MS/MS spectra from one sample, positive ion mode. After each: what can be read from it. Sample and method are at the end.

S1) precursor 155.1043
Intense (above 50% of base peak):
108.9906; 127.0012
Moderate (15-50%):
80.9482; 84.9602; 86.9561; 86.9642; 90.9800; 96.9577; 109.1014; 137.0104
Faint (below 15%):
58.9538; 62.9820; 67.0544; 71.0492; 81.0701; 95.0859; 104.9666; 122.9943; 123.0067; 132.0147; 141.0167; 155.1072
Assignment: Fragments with one fitting formula: 81.0701 C6H9+. Retention 2.9 min.

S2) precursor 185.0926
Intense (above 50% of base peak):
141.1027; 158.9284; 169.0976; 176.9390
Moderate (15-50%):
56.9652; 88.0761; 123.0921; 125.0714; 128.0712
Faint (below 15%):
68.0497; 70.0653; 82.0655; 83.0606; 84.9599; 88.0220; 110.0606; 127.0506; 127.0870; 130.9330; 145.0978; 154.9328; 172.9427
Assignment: Likely formula C8H12N2O3 ([M+H]+, ion C8H13N2O3+). Retention 3.3 min.

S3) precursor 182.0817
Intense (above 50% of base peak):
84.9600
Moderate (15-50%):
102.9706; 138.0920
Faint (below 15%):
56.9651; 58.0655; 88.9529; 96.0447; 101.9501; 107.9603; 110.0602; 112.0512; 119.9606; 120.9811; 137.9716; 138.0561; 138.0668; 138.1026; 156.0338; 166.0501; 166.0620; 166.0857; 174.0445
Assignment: Likely formula C9H11NO3 ([M+H]+, ion C9H12NO3+). Some main peaks are unassigned, so the spectrum may be mixed. Retention 3.4 min.

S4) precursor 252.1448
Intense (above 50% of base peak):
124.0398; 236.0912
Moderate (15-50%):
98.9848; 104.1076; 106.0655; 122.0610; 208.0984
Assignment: Fragments with one fitting formula: 104.1076 C5H14NO+. Retention 3.5 min.

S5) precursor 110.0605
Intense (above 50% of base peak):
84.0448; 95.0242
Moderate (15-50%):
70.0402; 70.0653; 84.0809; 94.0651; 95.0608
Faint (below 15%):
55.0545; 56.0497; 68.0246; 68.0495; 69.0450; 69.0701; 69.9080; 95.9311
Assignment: Tentative composition C6H8NO+. Retention 4.5 min.

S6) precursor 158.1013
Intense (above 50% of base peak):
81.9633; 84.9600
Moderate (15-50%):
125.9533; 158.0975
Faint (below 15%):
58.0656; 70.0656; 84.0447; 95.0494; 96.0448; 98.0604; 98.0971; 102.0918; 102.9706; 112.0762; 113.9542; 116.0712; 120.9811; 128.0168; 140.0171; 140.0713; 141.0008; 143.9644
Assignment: Unassigned. Retention 4.8 min.

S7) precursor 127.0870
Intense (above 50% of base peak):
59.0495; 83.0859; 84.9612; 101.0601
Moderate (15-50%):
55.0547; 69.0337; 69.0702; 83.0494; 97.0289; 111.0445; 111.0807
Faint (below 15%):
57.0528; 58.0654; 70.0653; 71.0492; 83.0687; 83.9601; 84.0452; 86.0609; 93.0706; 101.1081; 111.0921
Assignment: Tentative composition C6H11N2O+. Some main peaks are unassigned, so the spectrum may be mixed. Retention 5.4 min.

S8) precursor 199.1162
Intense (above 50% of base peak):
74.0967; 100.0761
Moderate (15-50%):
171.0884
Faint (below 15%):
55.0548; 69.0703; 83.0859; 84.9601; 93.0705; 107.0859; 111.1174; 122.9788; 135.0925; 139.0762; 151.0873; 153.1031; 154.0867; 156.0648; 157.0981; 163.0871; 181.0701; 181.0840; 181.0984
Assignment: Fragments with one fitting formula: 111.1174 C8H15+, 100.0761 C5H10NO+, 74.0967 C4H12N+, 69.0703 C5H9+. Retention 5.8 min.

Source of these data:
MS platform: Q Exactive
Preparation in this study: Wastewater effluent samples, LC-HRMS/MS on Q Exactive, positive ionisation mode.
Material: wastewater effluent
Method: positive mode LC-MS/MS Q Exactive
Title: Retrospective Non-target Analysis to Support Regulatory Water Monitoring of Swiss Wastewater
